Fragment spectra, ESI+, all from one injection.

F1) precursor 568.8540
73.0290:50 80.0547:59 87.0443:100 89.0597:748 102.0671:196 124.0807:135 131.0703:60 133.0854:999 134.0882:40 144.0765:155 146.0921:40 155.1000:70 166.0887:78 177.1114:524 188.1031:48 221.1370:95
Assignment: By mass alone: 131.0703 C6H11O3+, 89.0597 C4H9O2+, 87.0443 C4H7O2+, 73.0290 C3H5O2+. Formula: undetermined. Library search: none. RT 4.1 min.

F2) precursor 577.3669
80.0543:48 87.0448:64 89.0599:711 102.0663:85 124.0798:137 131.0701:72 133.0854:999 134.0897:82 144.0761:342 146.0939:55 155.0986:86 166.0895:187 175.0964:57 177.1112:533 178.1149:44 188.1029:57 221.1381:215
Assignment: By mass alone: 144.0761 C5H10N3O2+, 131.0701 C6H11O3+, 89.0599 C4H9O2+. Formula: undetermined. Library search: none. RT 4.1 min.

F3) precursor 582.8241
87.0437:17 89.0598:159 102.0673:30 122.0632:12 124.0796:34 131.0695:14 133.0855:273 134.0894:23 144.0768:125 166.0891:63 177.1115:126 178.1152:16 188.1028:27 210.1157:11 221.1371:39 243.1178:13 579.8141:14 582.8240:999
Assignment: By mass alone: 133.0855 C6H13O3+, 89.0598 C4H9O2+, 87.0437 C4H7O2+. Formula: undetermined. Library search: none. RT 4.1 min.

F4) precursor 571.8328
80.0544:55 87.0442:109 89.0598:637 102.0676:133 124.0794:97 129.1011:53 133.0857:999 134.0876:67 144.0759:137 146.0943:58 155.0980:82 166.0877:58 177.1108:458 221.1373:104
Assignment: By mass alone: 144.0759 C5H10N3O2+, 133.0857 C6H13O3+, 89.0598 C4H9O2+, 87.0442 C4H7O2+. Formula: undetermined. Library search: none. RT 4.1 min.

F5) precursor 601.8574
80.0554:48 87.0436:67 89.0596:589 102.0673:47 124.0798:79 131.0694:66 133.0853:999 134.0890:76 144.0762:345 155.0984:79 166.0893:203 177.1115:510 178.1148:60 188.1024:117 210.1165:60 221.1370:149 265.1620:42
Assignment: By mass alone: 89.0596 C4H9O2+, 87.0436 C4H7O2+. Formula: undetermined. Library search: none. RT 4.1 min.

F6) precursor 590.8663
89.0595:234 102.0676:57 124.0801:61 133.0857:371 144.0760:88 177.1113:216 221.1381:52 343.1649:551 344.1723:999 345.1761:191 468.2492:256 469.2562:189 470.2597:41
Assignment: By mass alone: 144.0760 C5H10N3O2+, 133.0857 C6H13O3+, 89.0595 C4H9O2+. Formula: undetermined. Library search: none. RT 4.1 min.

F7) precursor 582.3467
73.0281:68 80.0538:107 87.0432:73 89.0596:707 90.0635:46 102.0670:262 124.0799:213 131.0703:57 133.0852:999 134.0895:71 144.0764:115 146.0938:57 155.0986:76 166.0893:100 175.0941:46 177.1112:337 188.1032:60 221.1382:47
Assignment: By mass alone: 131.0703 C6H11O3+, 89.0596 C4H9O2+, 87.0432 C4H7O2+, 73.0281 C3H5O2+. Formula: undetermined. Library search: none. RT 4.1 min.

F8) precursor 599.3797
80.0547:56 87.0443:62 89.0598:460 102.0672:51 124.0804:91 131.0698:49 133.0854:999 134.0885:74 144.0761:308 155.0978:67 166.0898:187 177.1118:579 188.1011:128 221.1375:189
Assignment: By mass alone: 144.0761 C5H10N3O2+, 89.0598 C4H9O2+, 87.0443 C4H7O2+. Formula: undetermined. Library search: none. RT 4.1 min.

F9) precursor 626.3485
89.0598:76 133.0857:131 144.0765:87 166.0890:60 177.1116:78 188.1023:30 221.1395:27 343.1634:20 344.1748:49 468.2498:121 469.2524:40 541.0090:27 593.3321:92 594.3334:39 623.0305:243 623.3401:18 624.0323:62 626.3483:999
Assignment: Tentative composition C32H52NO11+. A better scan would help confirm this. RT 4.1 min.

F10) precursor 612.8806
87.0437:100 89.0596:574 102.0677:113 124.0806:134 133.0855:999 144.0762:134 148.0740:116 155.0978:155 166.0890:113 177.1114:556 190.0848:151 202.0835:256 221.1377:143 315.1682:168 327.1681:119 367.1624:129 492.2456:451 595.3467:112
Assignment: By mass alone: 133.0855 C6H13O3+, 89.0596 C4H9O2+, 87.0437 C4H7O2+. Formula: undetermined. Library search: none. RT 4.1 min.

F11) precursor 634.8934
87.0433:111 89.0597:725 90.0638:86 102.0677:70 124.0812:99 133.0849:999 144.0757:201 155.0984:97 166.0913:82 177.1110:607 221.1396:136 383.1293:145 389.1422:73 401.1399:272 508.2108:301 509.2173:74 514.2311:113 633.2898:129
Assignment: By mass alone: 144.0757 C5H10N3O2+, 89.0597 C4H9O2+, 87.0433 C4H7O2+. Formula: undetermined. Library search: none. RT 4.2 min.

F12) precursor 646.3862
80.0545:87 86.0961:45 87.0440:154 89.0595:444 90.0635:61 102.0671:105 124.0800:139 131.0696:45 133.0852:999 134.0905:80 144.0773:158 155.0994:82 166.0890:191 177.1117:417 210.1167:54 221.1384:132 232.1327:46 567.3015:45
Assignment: By mass alone: 89.0595 C4H9O2+, 87.0440 C4H7O2+. Formula: undetermined. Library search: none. RT 4.2 min.

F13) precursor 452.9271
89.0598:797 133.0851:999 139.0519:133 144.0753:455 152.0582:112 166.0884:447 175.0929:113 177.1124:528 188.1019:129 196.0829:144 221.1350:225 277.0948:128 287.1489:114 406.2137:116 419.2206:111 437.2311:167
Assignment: By mass alone: 144.0753 C5H10N3O2+, 89.0598 C4H9O2+. Formula: undetermined. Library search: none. RT 4.2 min.

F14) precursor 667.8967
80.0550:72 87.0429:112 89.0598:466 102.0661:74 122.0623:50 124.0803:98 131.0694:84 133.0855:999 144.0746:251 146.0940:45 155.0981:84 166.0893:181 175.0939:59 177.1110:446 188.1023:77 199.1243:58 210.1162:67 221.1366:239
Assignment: By mass alone: 133.0855 C6H13O3+, 89.0598 C4H9O2+, 87.0429 C4H7O2+. Formula: undetermined. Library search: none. RT 4.2 min.

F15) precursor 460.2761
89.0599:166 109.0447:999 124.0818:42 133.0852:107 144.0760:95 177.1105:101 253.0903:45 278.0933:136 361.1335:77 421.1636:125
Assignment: Tentative composition C19H42NO11+. A better scan would help confirm this. Much of the strong signal is not assigned to this ion. RT 4.2 min.

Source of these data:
Organism: Homo sapiens
Mass spectrometer: maXis
Preparation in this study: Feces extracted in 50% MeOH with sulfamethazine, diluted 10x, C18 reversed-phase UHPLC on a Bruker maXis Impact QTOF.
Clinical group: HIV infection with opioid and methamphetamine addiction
Method: C18 RP-UHPLC, Bruker maXis Impact
Material: feces
Extract: 50% methanol
Treatment: with buffer
Project: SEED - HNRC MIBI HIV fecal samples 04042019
